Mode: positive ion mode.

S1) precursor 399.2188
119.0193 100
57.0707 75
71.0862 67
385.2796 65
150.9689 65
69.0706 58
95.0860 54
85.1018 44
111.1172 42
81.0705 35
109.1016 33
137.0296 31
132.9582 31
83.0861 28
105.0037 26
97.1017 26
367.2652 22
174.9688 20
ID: Fragments with one fitting formula: 111.1172 C8H15+, 109.1016 C8H13+, 97.1017 C7H13+, 95.0860 C7H11+, 85.1018 C6H13+, 83.0861 C6H11+, 81.0705 C6H9+, 71.0862 C5H11+, 69.0706 C5H9+. Retention 2735 s.

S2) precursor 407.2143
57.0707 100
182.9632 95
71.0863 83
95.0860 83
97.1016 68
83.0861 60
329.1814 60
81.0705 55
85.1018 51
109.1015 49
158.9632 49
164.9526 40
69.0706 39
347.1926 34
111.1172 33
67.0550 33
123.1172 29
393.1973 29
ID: Fragments with one fitting formula: 123.1172 C9H15+, 111.1172 C8H15+, 109.1015 C8H13+, 97.1016 C7H13+, 95.0860 C7H11+, 85.1018 C6H13+, 83.0861 C6H11+, 81.0705 C6H9+. Retention 2737 s.

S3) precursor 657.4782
59.0500 100 C3H7O+
117.0912 14 C6H13O2+
101.0600 12 C5H9O2+
514.4994 10
57.0344 7 C3H5O+
262.2527 6
268.2634 6
90.9773 6
89.0604 5 C4H9O2+ (*COC(C)CO)
115.0753 4 C6H11O2+
485.2763 4
81.0703 4
622.9026 3
581.6321 3
366.7718 3
542.7015 3
323.1330 3
ID: Likely PPG (11), CC(O)COC(C)COC(C)COC(C)COC(C)COC(C)COC(C)COC(C)COC(C)COC(C)COC(C)CO (C33H68O12, [M+H]+). Likely class: Organooxygen compounds. Estimated probability 0.85. Retention 2741 s.
Structure candidates for C33H68O12 [M+H]+, most likely first: 0.85 PPG (11), CC(O)COC(C)COC(C)COC(C)COC(C)COC(C)COC(C)COC(C)COC(C)COC(C)COC(C)CO | 0.15 something else

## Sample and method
Species: Bathymodiolus gladius
Acquired on: Q Exactive
Preparation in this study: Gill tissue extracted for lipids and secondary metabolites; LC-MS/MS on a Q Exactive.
Material: gill tissue
Data set: Bathymodiolus comp
Accession: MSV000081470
